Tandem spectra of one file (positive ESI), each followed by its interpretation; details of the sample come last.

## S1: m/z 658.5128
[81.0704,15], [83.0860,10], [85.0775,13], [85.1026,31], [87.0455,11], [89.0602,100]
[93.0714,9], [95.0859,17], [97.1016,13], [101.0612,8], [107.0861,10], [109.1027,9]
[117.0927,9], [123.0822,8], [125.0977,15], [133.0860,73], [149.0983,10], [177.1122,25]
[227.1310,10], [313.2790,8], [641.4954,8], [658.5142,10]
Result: Tentative composition C33H72NO11+. A better scan would help confirm this. tR 6.1 min.
Ranked candidates for C33H68O11 [M+NH4]+: C13-Alcohol-10-ethoxylate, CCCCCCCCCCCCCOCCOCCOCCOCCOCCOCCOCCOCCOCCOCCO (22%); CC(C)CCCCCCCCCCOCCOCCOCCOCCOCCOCCOCCOCCOCCOCCO (3%); something else (75%)
Peaks: 658.5142 C33H72NO11+ precursor; 227.1310 C15H17NO+•; 177.1122 C8H17O4+; 133.0860 C6H13O3+; 107.0861 C8H11+; 97.1016 C7H13+; 95.0859 C7H11+; 89.0602 C4H9O2+; 83.0860 C6H11+; 81.0704 C6H9+

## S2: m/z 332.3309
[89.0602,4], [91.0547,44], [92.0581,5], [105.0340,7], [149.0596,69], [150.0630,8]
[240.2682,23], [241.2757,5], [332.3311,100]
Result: Ion formula C23H42N+; adduct and structure open. tR 6.1 min.

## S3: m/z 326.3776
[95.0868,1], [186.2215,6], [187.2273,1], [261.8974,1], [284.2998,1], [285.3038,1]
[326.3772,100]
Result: [M]+ of C22H48N; a weak lead is Didecyl-dimethylammonium, CCCCCCCCCC[N+](C)(C)CCCCCCCCCC or something close to it. Likely class: Organonitrogen compounds. tR 6.1 min.
Ranked candidates for C22H48N [M]+: Didecyl-dimethylammonium, CCCCCCCCCC[N+](C)(C)CCCCCCCCCC (66%); something else (34%)
Peaks: 326.3772 C22H48N+ precursor; 186.2215 C12H28N+ (loss of C10H20)

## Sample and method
Source given for the study: drinking fountain
MS platform: Q Exactive
Preparation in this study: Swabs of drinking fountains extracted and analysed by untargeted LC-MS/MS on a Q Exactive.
Material: drinking fountain swab
Setting: public drinking fountain
Dataset: Wide MS Course Human Habitat Group 5
Tags: Metabolomics, Meta-metabolimcs
